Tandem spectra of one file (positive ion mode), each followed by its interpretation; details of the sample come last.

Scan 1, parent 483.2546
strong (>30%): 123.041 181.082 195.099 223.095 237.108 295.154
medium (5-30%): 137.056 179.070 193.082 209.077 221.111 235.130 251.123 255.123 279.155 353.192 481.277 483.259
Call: Ion formula probably C23H40NaO9+. This scan alone may not settle the call. Confidence 0.69. Retention time: 499 s.

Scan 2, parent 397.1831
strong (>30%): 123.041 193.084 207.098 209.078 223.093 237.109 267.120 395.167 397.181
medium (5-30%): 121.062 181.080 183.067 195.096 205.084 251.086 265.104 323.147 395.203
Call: Ion formula probably C18H30NaO8+. This scan alone may not settle the call. Confidence 0.70. Retention time: 508 s.

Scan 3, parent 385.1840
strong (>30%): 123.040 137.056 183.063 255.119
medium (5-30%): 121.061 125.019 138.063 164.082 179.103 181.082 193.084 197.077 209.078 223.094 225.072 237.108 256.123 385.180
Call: Ion formula probably C17H30NaO8+. Confidence 0.60. Retention time: 513 s.

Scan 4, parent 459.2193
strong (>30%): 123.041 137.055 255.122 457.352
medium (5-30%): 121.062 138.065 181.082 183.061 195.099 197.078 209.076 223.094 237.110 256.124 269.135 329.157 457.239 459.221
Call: Reads as magnesium adduct ion (MgC16H38N3O8Cl+). Confidence 0.85. Retention time: 514 s.

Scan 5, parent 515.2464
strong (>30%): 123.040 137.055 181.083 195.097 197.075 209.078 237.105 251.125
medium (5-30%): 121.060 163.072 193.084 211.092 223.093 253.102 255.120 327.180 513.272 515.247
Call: Ion formula probably C23H40NaO11+. This scan alone may not settle the call. Confidence 0.69. Retention time: 515 s.

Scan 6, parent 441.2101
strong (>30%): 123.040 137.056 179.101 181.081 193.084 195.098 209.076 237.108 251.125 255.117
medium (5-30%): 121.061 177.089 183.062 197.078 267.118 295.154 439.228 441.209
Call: Fragment formulas: 255.117 C11H20NaO5+, 181.081 C8H14NaO3+, 179.101 C9H16NaO2+, 137.056 C6H10NaO2+. C20H34NaO9+; most likely C20H34O9 as [M+Na]+. No structure assigned. Confidence 0.82. Retention time: 526 s.

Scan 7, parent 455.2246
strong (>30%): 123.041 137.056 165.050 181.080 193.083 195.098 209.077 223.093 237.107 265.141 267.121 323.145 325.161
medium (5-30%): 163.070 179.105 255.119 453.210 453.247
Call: C21H36NaO9+; most likely C21H36O9 as [M+Na]+. No structure assigned. This scan alone may not settle the call. Confidence 0.77. Retention time: 539 s.

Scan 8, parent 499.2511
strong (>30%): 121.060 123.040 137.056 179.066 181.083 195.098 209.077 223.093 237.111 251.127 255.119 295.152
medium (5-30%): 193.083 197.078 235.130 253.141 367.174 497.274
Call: Ion formula probably C23H40NaO10+. This scan alone may not settle the call. Confidence 0.59. Retention time: 540 s.

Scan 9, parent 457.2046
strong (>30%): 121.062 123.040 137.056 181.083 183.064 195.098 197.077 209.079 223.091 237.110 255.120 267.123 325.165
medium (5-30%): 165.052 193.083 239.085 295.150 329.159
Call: C20H34NaO10+; most likely C20H34O10 as [M+Na]+. No structure assigned. This scan alone may not settle the call. Confidence 0.77. Retention time: 541 s.

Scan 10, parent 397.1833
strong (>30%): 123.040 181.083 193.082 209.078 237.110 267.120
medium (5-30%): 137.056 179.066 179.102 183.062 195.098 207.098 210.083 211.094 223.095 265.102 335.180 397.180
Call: Ion formula probably C20H29O8+. This scan alone may not settle the call. Confidence 0.81. Retention time: 544 s.

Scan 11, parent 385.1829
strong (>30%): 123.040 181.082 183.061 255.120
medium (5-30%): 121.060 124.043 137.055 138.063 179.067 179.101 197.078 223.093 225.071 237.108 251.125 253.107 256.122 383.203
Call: Fragments: 237.108 C11H18NaO4+, 183.061 C7H12NaO4+, 181.082 C8H14NaO3+, 121.060 C6H10NaO+. Ion formula probably C17H30NaO8+. Confidence 0.60. Retention time: 549 s.

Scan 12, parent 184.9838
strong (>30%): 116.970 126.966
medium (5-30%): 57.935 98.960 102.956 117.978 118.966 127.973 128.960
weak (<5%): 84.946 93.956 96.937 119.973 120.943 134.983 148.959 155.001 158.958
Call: Reads as inorganic or metal-containing ion. Confidence 0.80. Retention time: 561 s.

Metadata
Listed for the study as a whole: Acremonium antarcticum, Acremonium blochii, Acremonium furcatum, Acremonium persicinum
Mass spectrometer: impact HD
Preparation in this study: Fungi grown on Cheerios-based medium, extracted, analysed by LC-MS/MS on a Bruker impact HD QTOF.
Method: LC-MS/MS, Bruker impact HD
Medium: Cheerios-based medium
Data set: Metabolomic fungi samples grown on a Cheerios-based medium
Keywords: Metabolomic, fungi, Microbes, Cheerios
